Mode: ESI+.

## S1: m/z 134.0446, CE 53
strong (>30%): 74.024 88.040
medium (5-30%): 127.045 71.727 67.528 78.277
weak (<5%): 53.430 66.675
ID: Tentatively Aspartic acid, NC(CC(=O)O)C(=O)O or a related isomer (C4H7NO4, [M+H]+). Class: Carboxylic acids and derivatives. It comes off at 12.3 min.
Peaks:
  88.040: C3H6NO2+ loss of CH2O2
  74.024: C2H4NO2+ loss of C2H4O2
Ranked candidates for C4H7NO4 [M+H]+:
  Aspartic acid, NC(CC(=O)O)C(=O)O: 0.47
  Iminodiacetic acid, O=C(O)CNCC(=O)O: 0.04
  other: 0.49

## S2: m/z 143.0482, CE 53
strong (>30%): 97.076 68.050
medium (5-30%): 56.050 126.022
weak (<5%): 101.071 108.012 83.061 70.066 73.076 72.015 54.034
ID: Ion formula probably C2H11N2O3S+. Much of the strong signal is not assigned to this ion. The spectrum may be mixed. It comes off at 11.1 min.

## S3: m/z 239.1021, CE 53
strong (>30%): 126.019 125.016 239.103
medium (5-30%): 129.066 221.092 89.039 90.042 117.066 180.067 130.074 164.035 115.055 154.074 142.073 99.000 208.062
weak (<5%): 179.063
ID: The ion is C13H17ClNO+. What was isolated is the M+1 isotope of that ion. It comes off at 11.8 min.

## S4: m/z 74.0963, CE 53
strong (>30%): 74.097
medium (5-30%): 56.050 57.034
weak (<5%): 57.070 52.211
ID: Ion formula probably C4H12N+. It comes off at 11.8 min.

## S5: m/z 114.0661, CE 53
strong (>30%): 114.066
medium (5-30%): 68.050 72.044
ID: The ion is C4H8N3O+. This scan alone may not settle the call. It comes off at 11.1 min.

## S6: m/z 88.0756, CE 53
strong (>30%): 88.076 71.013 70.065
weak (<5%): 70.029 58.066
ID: C4H10NO+; most likely C4H9NO as [M+H]+. No structure assigned. It comes off at 11.1 min.

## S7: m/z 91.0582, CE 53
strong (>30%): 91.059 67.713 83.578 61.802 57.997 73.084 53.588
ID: Ion formula probably C3H8NO2+. What was isolated is the M+1 isotope of that ion. It comes off at 11.2 min.

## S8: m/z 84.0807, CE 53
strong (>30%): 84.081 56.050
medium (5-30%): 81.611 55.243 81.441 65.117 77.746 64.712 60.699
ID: The ion is C5H10N+. This scan alone may not settle the call. The spectrum may be mixed. It comes off at 11.1 min.

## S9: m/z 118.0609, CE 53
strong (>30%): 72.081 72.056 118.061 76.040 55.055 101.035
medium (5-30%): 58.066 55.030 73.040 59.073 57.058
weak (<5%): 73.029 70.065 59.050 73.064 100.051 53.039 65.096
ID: C3H8N3O2+; most likely C3H7N3O2 as [M+H]+. No structure assigned. Class: Carboxylic acids and derivatives. It comes off at 11.7 min.
Peaks:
  118.061: precursor
  101.035: C3H5N2O2+ loss of NH3
  76.040: C2H6NO2+ loss of CH2N2
  73.040: C2H5N2O+ loss of CH3NO
  55.030: C2H3N2+ loss of CH5NO2

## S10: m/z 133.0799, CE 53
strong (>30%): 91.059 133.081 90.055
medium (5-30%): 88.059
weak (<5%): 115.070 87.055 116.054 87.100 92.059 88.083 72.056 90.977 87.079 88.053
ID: The ion is C4H10N3O2+. What was isolated is the M+1 isotope of that ion. It comes off at 11.4 min.

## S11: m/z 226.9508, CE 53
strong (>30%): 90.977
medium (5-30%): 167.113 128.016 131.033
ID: Reads as salt cluster ion (C3H3O6Na4+). This scan alone may not settle the call. It comes off at 12.1 min.

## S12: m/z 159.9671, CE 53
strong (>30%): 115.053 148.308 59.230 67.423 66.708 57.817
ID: Reads as inorganic or metal-containing ion. This scan alone may not settle the call. It comes off at 11.8 min.

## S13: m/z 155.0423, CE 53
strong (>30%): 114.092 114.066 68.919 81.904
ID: Ion formula probably C4H8N2NaO3+. Much of the strong signal is not assigned to this ion. It comes off at 12.3 min.

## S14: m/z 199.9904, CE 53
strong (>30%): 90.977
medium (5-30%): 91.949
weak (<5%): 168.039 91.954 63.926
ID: Reads as inorganic or metal-containing ion. It comes off at 11.6 min.

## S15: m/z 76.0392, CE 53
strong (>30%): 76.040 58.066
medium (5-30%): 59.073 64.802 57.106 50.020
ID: Ion formula probably C2H6NO2+. It comes off at 12.0 min.

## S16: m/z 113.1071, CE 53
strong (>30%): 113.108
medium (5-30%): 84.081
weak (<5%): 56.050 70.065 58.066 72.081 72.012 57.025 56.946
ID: [M+H]+ of C6H12N2; best candidate, uncertain: 1,4-Diazabicyclo[2.2.2]octane, C1CN2CCN1CC2. Class: Diazinanes. It comes off at 12.2 min.
Peaks:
  113.108: precursor
  84.081: C5H10N+ loss of CH3N
  72.081: C4H10N+ loss of C2H3N
  70.065: C4H8N+ loss of C2H5N
  58.066: C3H8N+ loss of C3H5N
  56.050: C3H6N+ loss of C3H7N
Ranked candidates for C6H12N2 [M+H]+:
  1,4-Diazabicyclo[2.2.2]octane, C1CN2CCN1CC2: 0.54
  other: 0.46

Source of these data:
Sample origin: Rattus norvegicus
Instrument: Thermo Q Exactive Orbitrap
This injection: time: 3 weeks treatment; material: serum; treatment: fluoxetine; dose: 15 mg/kg/day; health: control (group housed); chromatography: HILIC; SeQuant ZIC-HILIC (150 x 2.1mm,5um)
Data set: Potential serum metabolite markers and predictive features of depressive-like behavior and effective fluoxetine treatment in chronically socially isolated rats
